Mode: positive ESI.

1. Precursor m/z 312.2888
94.065 15 C6H8N+
97.104 11
109.099 10
111.077 10
111.124 7
135.083 7
193.194 7 C14H25+ loss of C5H13NO2
203.061 10
203.124 9
211.177 9
211.201 9
212.002 7
221.186 8
223.213 9
249.226 15
253.089 9
253.268 7
264.276 10
274.248 9
275.124 12
276.167 8
276.259 9
277.270 9
294.279 100 C19H36NO+ loss of H2O
295.226 11
295.284 27
296.282 8
312.291 60 C19H38NO2+ (precursor)
What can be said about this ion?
Ion C19H38NO2+, likely [M+H]+ of C19H37NO2; structure open. tR 5.1 min.

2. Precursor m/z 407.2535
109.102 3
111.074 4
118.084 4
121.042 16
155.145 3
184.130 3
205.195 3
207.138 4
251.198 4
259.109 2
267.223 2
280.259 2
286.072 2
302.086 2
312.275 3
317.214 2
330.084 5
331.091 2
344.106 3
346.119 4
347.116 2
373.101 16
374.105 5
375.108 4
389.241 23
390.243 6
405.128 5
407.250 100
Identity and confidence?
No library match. No formula scored well. Precursor loses H2O to 389.241. Fragments with one fitting formula: 109.102 C8H13+. tR 5.1 min.

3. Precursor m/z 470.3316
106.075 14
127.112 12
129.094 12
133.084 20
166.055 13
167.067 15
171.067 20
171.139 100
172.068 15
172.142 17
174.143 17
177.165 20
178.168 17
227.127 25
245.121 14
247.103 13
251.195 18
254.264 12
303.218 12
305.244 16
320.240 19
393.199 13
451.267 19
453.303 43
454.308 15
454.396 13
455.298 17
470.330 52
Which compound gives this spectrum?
The ion is C22H48NO9+. This scan alone may not settle the call. tR 5.0 min.

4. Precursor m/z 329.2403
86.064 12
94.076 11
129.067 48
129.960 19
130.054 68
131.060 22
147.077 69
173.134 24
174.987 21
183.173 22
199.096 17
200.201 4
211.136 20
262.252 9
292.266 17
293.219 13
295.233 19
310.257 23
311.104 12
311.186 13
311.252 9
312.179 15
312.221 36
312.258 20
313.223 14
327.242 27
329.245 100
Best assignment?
The ion is C17H33N2O4+. This scan alone may not settle the call. tR 5.0 min.

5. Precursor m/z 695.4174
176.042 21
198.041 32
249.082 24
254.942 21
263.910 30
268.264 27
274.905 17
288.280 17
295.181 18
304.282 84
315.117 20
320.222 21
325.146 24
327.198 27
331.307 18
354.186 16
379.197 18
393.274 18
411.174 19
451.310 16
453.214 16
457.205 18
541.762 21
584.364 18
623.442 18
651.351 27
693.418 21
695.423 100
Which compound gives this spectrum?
Tentative composition C32H64NaO14+. This ion alone may not settle the call. tR 5.1 min.

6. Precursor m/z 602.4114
87.044 4
117.093 5
157.088 4
159.102 4 C8H15O3+
171.139 100 C10H19O2+
172.146 7
175.096 4 C8H15O4+
175.135 7
177.102 5
191.110 4
230.147 3
231.980 4
270.146 4
304.220 5
309.192 5
316.288 5
334.291 4
348.148 4 C11H26NO11+
349.270 5
352.248 4
353.247 4
429.259 3
549.357 4
583.326 5
585.385 25 C28H57O12+ loss of NH3
586.404 6
587.386 7
602.413 56 C28H60NO12+ (precursor)
What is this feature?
[M+NH4]+ of C28H56O12; best candidate, uncertain: CCCCCCCC(=O)OCCOCCOCCOCCOCCOCCOCCOCCOCCOCCO. This scan alone may not settle the call. tR 5.0 min.
Structure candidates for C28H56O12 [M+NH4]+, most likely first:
CCCCCCCC(=O)OCCOCCOCCOCCOCCOCCOCCOCCOCCOCCO 54%
CCCCC(CC)C(=O)OCCOCCOCCOCCOCCOCCOCCOCCOCCOCCO 15%
other 31%

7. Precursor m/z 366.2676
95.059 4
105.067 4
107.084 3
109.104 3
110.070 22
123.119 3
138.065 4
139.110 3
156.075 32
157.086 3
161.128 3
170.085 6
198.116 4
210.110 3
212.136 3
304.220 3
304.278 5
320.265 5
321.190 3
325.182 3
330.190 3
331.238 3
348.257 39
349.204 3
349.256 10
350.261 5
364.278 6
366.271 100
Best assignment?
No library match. No formula scored well. Precursor loses H2O to 348.257. tR 5.0 min.

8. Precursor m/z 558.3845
109.063 4
139.052 4
171.136 100 C10H19O2+
172.143 14
182.073 5
192.100 6 C11H14NO2+
208.131 5 C12H18NO2+
209.153 6 C13H21O2+
219.116 5 C17H15+
219.139 5 C14H19O2+
226.145 4
235.139 6
254.163 7
254.208 6
304.216 8
335.181 4
409.219 6
417.219 4
417.248 4
466.325 5
483.272 5
485.350 5
523.328 5
541.352 7
542.350 9 C25H52NO11+ loss of CH4
556.346 6
556.405 5
558.383 34 C26H56NO11+ (precursor)
Which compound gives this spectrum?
[M+NH4]+ of C26H52O11; best candidate, uncertain: CCCCCCCC(=O)OCCOCCOCCOCCOCCOCCOCCOCCOCCO. This scan alone may not settle the call. tR 5.0 min.
Structure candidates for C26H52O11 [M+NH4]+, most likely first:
CCCCCCCC(=O)OCCOCCOCCOCCOCCOCCOCCOCCOCCO 70%
CCCCC(CC)C(=O)OCCOCCOCCOCCOCCOCCOCCOCCOCCO 5%
other 25%

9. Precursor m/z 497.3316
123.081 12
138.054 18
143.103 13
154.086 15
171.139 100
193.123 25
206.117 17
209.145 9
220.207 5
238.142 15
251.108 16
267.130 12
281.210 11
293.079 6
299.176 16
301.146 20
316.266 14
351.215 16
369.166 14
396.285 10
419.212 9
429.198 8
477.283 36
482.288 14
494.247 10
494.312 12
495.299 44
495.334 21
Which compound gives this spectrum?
Tentative composition C24H49O10+. This scan alone may not settle the call. tR 5.0 min.

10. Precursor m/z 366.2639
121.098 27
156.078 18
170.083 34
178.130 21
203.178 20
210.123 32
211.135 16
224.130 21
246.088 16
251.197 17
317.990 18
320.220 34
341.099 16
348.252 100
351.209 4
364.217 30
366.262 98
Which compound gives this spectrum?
Tentative composition C21H36NO4+. This scan alone may not settle the call. tR 5.0 min.

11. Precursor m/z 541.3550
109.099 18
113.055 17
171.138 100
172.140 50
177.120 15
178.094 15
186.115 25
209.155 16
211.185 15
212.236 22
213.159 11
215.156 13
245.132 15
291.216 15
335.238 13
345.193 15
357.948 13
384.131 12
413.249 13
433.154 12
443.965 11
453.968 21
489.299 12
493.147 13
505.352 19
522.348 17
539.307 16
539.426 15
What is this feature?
The ion is C26H53O11+. This scan alone may not settle the call. Some main peaks are unassigned, so the spectrum may be mixed. tR 5.0 min.

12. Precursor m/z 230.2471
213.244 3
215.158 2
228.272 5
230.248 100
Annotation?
The ion is C14H32NO+. tR 5.1 min.

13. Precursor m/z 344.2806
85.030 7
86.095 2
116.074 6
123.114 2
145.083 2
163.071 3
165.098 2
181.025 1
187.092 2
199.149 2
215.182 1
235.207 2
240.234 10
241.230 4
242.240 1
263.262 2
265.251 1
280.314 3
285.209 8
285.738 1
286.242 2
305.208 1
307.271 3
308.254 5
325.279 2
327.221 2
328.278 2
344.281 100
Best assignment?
Tentative composition C19H38NO4+. tR 5.1 min.

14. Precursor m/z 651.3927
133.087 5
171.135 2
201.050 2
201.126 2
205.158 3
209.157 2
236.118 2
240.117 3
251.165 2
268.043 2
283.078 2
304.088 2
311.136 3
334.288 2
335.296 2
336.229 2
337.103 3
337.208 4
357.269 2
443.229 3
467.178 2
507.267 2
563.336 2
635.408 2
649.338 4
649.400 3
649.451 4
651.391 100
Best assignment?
The ion is C30H60NaO13+. This ion alone may not settle the call. tR 5.0 min.

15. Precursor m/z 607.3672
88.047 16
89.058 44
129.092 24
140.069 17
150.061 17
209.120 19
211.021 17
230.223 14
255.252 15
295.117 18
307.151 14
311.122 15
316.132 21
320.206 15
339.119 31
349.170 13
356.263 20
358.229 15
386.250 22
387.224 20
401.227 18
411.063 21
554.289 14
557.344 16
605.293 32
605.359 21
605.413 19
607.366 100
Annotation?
The ion is C28H56NaO12+. This ion alone may not settle the call. Some main peaks are unassigned, so the spectrum may be mixed. tR 5.0 min.

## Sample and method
Species: Homo sapiens
Instrument: maXis
Preparation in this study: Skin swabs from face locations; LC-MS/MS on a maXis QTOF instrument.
Sample metadata: time: day 14, 4 hours after use; treatment: Colgate facial cleanser; material: facial skin swab
Title: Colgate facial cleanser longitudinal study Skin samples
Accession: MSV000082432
